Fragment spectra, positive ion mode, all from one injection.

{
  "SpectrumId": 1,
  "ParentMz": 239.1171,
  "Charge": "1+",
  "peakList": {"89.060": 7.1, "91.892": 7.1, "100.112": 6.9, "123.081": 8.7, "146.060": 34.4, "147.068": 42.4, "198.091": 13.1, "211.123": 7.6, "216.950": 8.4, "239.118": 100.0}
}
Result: Ion formula C15H15N2O+; adduct and structure open. A better scan would help confirm this. Retention 3.2 min.
Annotated peaks: 239.118: C15H15N2O+ precursor; 211.123: C14H15N2+; 198.091: C13H12NO+; 147.068: C9H9NO+•; 146.060: C9H8NO+; 123.081: C8H11O+

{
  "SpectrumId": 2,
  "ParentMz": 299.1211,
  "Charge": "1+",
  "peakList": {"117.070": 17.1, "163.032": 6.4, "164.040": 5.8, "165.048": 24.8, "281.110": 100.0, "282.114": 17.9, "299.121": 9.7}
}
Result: [M+H]+ of C17H18N2OS; best candidate, uncertain: Cc1ccc2nc(SCC(C)(O)c3ccccc3)[nH]c2c1. Class: Benzimidazoles. Retention 3.3 min.
Annotated peaks: 299.121: C17H19N2OS+ precursor; 281.110: C17H17N2S+; 165.048: C8H9N2S+; 163.032: C8H7N2S+; 117.070: C9H9+
Structure candidates for C17H18N2OS [M+H]+, most likely first: Cc1ccc2nc(SCC(C)(O)c3ccccc3)[nH]c2c1: 0.61; something else: 0.39

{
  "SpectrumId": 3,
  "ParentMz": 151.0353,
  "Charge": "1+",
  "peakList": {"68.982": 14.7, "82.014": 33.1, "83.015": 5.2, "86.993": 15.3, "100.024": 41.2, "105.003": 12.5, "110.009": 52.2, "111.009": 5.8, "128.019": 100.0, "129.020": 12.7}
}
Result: Probably not a sample metabolite as such: magnesium adduct ion, MgC5H7N2O2+. Retention 3.3 min.

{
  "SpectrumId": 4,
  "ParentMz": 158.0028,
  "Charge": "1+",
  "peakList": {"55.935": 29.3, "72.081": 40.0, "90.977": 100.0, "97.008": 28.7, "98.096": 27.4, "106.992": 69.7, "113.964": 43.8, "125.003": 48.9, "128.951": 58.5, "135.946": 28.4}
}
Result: Unassigned. Retention 3.3 min.

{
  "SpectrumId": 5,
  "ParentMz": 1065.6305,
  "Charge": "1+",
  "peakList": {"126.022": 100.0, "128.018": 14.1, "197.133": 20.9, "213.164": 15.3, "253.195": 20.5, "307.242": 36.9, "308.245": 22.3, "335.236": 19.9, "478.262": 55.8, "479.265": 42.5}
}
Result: Unassigned. Retention 3.4 min.

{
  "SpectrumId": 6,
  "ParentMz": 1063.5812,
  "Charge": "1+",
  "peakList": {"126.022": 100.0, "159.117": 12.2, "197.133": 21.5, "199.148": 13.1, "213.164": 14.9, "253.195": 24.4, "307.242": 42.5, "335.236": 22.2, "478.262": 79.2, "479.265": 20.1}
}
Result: Ion formula probably C52H91N2O16S2+. Class: Steroids and steroid derivatives. Retention 3.4 min.
Annotated peaks: 478.262: C26H40NO5S+; 253.195: C19H25+; 213.164: C16H21+; 199.148: C15H19+; 197.133: C15H17+; 159.117: C12H15+; 126.022: C2H8NO3S+
Structure candidates for C26H45NO8S [2M+H]+, most likely first: CC(CC(O)C(=O)NCCS(=O)(=O)O)C1CCC2C3C(O)CC4CC(O)CCC4(C)C3CC(O)C12C: 0.30; CC(CC(O)C(=O)NCCS(=O)(=O)O)C1CC(O)C2C3C(O)CC4CC(O)CCC4(C)C3CCC12C: 0.05; something else: 0.65

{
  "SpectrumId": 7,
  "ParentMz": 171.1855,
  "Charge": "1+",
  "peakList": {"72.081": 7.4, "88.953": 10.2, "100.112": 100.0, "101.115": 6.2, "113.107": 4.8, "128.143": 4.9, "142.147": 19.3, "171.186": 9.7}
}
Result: C10H23N2+; most likely C10H22N2 as [M+H]+. No structure assigned. Retention 3.5 min.
Annotated peaks: 171.186: C10H23N2+ precursor; 128.143: C8H18N+; 113.107: C6H13N2+; 100.112: C6H14N+; 72.081: C4H10N+
Structure candidates for C10H22N2 [M+H]+, most likely first: N,N,N',N'-tetraethylethene-1,2-diamine, CCN(C=CN(CC)CC)CC: 0.17; something else: 0.83

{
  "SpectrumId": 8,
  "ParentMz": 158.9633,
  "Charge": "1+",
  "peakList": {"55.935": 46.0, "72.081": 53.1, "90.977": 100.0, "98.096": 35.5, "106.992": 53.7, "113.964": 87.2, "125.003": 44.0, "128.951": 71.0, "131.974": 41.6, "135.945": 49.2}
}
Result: Likely inorganic or metal-containing ion. Retention 3.5 min.

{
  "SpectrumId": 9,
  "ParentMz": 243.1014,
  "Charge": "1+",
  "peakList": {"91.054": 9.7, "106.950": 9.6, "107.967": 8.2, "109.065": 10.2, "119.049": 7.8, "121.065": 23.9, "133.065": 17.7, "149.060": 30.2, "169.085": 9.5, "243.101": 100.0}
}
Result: C15H15O3+; most likely C15H14O3 as [M+H]+. No structure assigned. Retention 3.5 min.
Annotated peaks: 243.101: C15H15O3+ precursor; 149.060: C9H9O2+; 133.065: C9H9O+; 121.065: C8H9O+; 119.049: C8H7O+; 109.065: C7H9O+; 91.054: C7H7+
Structure candidates for C15H14O3 [M+H]+, most likely first: Pinostilbene, COc1cc(O)cc(C=Cc2ccc(O)cc2)c1: 0.26; Desoxyrhapontigenin, COc1ccc(C=Cc2cc(O)cc(O)c2)cc1: 0.11; Equol, Oc1ccc(C2COc3cc(O)ccc3C2)cc1: 0.10; 5-[2-(4-hydroxyphenyl)ethenyl]-2-methylbenzene-1,3-diol, Cc1c(O)cc(C=Cc2ccc(O)cc2)cc1O: 0.07; something else: 0.46

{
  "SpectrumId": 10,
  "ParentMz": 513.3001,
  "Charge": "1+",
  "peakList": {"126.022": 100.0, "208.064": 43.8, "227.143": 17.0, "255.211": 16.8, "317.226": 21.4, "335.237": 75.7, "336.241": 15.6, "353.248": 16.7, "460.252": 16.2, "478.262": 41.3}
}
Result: Ion formula probably C26H45N2O6S+. Another ion of the same compound would help confirm this. Retention 3.5 min.
Annotated peaks: 478.262: C26H40NO5S+; 460.252: C26H38NO4S+; 353.248: C24H33O2+; 255.211: C19H27+; 227.143: C16H19O+; 208.064: C7H14NO4S+; 126.022: C2H8NO3S+

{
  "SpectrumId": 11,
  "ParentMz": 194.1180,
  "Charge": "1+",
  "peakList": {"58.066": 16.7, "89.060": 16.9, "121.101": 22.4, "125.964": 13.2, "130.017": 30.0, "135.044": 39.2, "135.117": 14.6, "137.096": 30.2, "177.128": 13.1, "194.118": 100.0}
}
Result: Ion formula probably C11H16NO2+. A better scan would help confirm this. Retention 3.6 min.

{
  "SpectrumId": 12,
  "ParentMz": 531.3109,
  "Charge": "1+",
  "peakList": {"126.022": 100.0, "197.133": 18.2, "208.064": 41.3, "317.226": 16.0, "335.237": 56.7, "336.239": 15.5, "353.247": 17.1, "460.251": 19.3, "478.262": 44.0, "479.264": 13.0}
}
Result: Ion formula probably C26H47N2O7S+. Class: Steroids and steroid derivatives. Retention 3.6 min.
Annotated peaks: 478.262: C26H40NO5S+; 460.251: C26H38NO4S+; 208.064: C7H14NO4S+; 197.133: C15H17+; 126.022: C2H8NO3S+
Structure candidates for C26H43NO7S [M+NH4]+, most likely first: CC(CCC(=O)NCCS(=O)(=O)O)C1CCC2C3C(=O)C(O)C4CC(O)CCC4(C)C3CCC12C (in silico): 0.14; something else: 0.86

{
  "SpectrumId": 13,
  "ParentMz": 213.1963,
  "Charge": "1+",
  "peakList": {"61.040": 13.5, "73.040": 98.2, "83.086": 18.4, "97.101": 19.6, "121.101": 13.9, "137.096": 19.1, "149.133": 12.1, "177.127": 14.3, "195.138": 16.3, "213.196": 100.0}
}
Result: C12H25N2O+; most likely C12H24N2O as [M+H]+. No structure assigned. Retention 3.6 min.
Annotated peaks: 213.196: C12H25N2O+ precursor; 149.133: C11H17+; 121.101: C9H13+; 97.101: C7H13+; 83.086: C6H11+; 73.040: C2H5N2O+

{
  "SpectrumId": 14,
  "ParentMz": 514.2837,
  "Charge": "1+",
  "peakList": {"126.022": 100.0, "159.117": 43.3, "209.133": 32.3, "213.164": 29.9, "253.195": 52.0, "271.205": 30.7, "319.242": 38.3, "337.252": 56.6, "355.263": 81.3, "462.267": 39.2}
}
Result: Ion formula probably C26H44NO7S+. Retention 3.6 min.
Annotated peaks: 355.263: C24H35O2+; 337.252: C24H33O+; 319.242: C24H31+; 271.205: C19H27O+; 253.195: C19H25+; 213.164: C16H21+; 209.133: C16H17+; 159.117: C12H15+; 126.022: C2H8NO3S+

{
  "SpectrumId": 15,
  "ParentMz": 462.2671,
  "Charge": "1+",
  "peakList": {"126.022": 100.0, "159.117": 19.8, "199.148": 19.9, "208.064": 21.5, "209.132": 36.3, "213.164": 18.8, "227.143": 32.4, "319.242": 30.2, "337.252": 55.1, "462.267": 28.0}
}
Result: Ion formula probably C26H40NO4S+. May be an in-source fragment. Retention 3.6 min.
Annotated peaks: 462.267: C26H40NO4S+ precursor; 337.252: C24H33O+; 319.242: C24H31+; 227.143: C16H19O+; 213.164: C16H21+; 209.132: C16H17+; 208.064: C7H14NO4S+; 199.148: C15H19+; 159.117: C12H15+; 126.022: C2H8NO3S+

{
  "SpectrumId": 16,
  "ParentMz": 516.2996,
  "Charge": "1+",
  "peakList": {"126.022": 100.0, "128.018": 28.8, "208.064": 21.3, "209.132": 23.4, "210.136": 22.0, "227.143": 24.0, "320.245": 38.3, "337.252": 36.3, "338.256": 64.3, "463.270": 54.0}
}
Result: [M+H]+ of C26H45NO7S; probably Taurocholic acid, CC(CCC(=O)NCCS(=O)(=O)O)C1CCC2C3C(O)CC4CC(O)CCC4(C)C3CC(O)C12C or a near isomer. Retention 3.6 min.
Annotated peaks: 337.252: C24H33O+; 227.143: C16H19O+; 209.132: C16H17+; 208.064: C7H14NO4S+; 126.022: C2H8NO3S+
Structure candidates for C26H45NO7S [M+H]+, most likely first: Taurocholic acid, CC(CCC(=O)NCCS(=O)(=O)O)C1CCC2C3C(O)CC4CC(O)CCC4(C)C3CC(O)C12C: 0.12; CC(CCC(=O)NCCS(=O)(=O)O)C1CCC2C3(O)CCC4CC(O)CCC4(C)C3CC(O)C12C: 0.11; CC(CCC(=O)NCCS(=O)(=O)O)C1CCC2C3C(O)CC4CC(O)CCC4(C)C3C(O)CC12C: 0.04; something else: 0.73

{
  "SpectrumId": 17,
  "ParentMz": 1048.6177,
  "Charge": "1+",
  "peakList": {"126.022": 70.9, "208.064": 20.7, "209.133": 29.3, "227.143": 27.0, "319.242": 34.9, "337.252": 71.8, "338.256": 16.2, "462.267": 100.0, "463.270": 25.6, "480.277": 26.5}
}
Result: [2M+NH4]+ of C26H45NO7S; probably Taurocholic acid, CC(CCC(=O)NCCS(=O)(=O)O)C1CCC2C3C(O)CC4CC(O)CCC4(C)C3CC(O)C12C or a near isomer. Class: Steroids and steroid derivatives. Another ion of the same compound would help confirm this. Retention 3.6 min.
Annotated peaks: 480.277: C26H42NO5S+; 227.143: C16H19O+; 208.064: C7H14NO4S+; 126.022: C2H8NO3S+

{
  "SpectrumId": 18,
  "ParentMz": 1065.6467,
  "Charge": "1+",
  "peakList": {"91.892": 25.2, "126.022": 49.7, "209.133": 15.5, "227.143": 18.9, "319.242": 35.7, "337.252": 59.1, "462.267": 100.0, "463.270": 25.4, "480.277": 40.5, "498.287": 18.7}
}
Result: Unassigned. Retention 3.7 min.

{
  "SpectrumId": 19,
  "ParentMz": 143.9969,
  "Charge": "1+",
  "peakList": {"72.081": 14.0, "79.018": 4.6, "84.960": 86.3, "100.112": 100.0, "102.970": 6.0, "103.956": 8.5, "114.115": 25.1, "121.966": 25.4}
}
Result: Likely inorganic or metal-containing ion. A better scan would help confirm this. Retention 3.7 min.

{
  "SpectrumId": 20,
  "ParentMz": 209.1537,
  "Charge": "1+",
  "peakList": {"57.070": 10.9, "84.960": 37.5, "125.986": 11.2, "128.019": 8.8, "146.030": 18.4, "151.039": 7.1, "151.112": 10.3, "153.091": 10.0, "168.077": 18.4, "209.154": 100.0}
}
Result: Ion formula C13H21O2+; adduct and structure open. A better scan would help confirm this. Retention 3.8 min.

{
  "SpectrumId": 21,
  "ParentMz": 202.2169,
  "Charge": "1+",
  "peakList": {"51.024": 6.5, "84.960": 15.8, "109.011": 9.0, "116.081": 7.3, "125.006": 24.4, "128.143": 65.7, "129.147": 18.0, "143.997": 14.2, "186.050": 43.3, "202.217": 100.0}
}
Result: Ion formula probably C12H28NO+. A better scan would help confirm this. Retention 3.8 min.

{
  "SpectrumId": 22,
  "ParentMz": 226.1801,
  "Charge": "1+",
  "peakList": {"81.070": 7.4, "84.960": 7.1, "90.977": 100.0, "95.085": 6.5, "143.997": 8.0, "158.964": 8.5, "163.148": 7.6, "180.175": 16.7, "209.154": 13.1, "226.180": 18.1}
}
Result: Ion formula probably C13H24NO2+. Much of the strong signal is not assigned to this ion. Retention 3.8 min.

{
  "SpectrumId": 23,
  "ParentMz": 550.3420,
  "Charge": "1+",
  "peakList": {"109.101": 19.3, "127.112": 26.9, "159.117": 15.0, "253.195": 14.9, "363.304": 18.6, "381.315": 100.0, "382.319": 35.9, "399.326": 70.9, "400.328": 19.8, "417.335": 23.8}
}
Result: C27H52NO8S+; most likely C27H48O8S as [M+NH4]+. No structure assigned. Retention 3.8 min.

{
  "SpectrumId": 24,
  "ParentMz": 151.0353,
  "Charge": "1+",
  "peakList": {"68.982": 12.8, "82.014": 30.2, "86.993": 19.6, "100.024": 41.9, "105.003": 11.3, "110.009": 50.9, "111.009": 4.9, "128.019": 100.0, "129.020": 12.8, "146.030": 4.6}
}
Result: Probably not a sample metabolite as such: magnesium adduct ion, MgC5H7N2O2+. Retention 3.9 min.

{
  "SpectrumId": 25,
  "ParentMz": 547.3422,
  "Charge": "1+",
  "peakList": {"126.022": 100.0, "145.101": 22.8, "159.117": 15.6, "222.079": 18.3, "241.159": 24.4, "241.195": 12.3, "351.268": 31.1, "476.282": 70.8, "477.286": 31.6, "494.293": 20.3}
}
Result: C27H51N2O7S+; most likely C27H47NO7S as [M+NH4]+. No structure assigned. Class: Steroids and steroid derivatives. Retention 3.9 min.
Annotated peaks: 494.293: C27H44NO5S+; 476.282: C27H42NO4S+; 241.195: C18H25+; 241.159: C17H21O+; 222.079: C8H16NO4S+; 159.117: C12H15+; 145.101: C11H13+; 126.022: C2H8NO3S+
Structure candidates for C27H47NO7S [M+NH4]+, most likely first: CC(CCCC(=O)NCCS(=O)(=O)O)C1CCC2C3C(O)CC4CC(O)CCC4(C)C3CC(O)C12C (in silico): 0.12; something else: 0.88

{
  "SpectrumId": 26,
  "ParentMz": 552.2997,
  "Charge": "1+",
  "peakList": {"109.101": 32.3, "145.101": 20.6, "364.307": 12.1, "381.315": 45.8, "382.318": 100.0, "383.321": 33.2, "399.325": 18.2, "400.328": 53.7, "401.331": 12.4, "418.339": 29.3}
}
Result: By mass alone: 145.101 C11H13+, 109.101 C8H13+. Retention 3.9 min.

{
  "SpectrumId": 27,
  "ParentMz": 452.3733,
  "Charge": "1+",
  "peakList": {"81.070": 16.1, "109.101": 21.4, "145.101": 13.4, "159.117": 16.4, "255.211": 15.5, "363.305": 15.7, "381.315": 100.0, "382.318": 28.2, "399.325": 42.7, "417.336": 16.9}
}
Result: C27H50NO4+; most likely C27H46O4 as [M+NH4]+. No structure assigned. Retention 3.9 min.
Annotated peaks: 417.336: C27H45O3+; 399.325: C27H43O2+; 381.315: C27H41O+; 363.305: C27H39+; 159.117: C12H15+; 145.101: C11H13+; 109.101: C8H13+; 81.070: C6H9+
Structure candidates for C27H46O4 [M+NH4]+, most likely first: 3alpha,7alpha,12alpha-trihydroxy-5beta-cholestan-26-al, CC(C=O)CCCC(C)C1CCC2C3C(O)CC4CC(O)CCC4(C)C3CC(O)C12C: 0.12; 5-Cholestene-3beta,7alpha,12alpha,25-tetrol, CC(CCCC(C)(C)O)C1CCC2C3C(O)C=C4CC(O)CCC4(C)C3CC(O)C12C: 0.04; CC(CCC(O)C(C)(C)O)C1CCC2C3C(O)CC4CC(=O)CCC4(C)C3CCC12C: 0.03; something else: 0.81

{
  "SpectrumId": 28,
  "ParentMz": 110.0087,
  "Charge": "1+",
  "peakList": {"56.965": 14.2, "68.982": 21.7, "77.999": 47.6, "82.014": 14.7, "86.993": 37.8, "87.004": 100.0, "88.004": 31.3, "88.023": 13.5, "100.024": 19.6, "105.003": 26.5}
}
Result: Probably not a sample metabolite as such: magnesium adduct ion, MgC3H4NO2+. Retention 3.9 min.

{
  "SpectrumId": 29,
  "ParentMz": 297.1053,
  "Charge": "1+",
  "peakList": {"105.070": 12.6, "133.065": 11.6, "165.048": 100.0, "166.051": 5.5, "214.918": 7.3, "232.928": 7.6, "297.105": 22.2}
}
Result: Ion formula probably C17H17N2OS+. Retention 3.9 min.
Annotated peaks: 297.105: C17H17N2OS+ precursor; 165.048: C8H9N2S+; 133.065: C9H9O+; 105.070: C8H9+

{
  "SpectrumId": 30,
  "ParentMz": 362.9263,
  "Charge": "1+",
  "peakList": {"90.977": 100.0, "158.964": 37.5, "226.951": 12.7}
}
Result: Probably not a sample metabolite as such: salt cluster ion, C5H5O10Na6+. Retention 3.9 min.

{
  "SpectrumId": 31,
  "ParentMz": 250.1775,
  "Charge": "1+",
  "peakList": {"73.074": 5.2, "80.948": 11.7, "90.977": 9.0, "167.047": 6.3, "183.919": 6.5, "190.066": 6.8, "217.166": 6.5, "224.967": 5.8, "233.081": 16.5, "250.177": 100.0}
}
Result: Ion formula C13H25NNaO2+; adduct and structure open. Another ion of the same compound would help confirm this. Retention 4.0 min.

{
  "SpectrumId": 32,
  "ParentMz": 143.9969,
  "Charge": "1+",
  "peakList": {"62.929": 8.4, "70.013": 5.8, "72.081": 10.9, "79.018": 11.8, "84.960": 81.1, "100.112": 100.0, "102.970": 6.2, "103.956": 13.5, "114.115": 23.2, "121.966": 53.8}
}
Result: By mass alone: 79.018 C5H3O+. Retention 4.1 min.

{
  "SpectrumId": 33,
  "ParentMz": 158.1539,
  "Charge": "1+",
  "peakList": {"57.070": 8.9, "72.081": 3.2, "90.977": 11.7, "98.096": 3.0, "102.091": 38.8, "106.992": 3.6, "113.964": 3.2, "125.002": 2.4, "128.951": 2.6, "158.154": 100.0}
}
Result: C9H20NO+; most likely C9H19NO as [M+H]+. No structure assigned. Retention 4.1 min.
Annotated peaks: 158.154: C9H20NO+ precursor; 102.091: C5H12NO+; 98.096: C6H12N+; 72.081: C4H10N+; 57.070: C4H9+
Structure candidates for C9H19NO [M+H]+, most likely first: N-(2-methylpropyl)pentanamide, CCCCC(=O)NCC(C)C: 0.11; 3-methyl-N-(2-methylpropyl)butanamide, CC(C)CNC(=O)CC(C)C: 0.08; N,N-dibutylformamide, CCCCN(C=O)CCCC: 0.04; something else: 0.77

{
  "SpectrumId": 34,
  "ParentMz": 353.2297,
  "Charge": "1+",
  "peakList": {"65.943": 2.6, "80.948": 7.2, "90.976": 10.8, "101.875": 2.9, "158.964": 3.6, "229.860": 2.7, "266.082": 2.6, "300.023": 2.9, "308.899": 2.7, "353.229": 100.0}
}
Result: Ion formula probably C18H34NaO5+. A better scan would help confirm this. Retention 4.1 min.

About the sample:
Source: Mus sp.
Acquired on: Q Exactive
Material: small intestine lumen contents
Study: Mice GI lumen contents
Tags: Metabolomics, Mice, Mice GI contents
Accession: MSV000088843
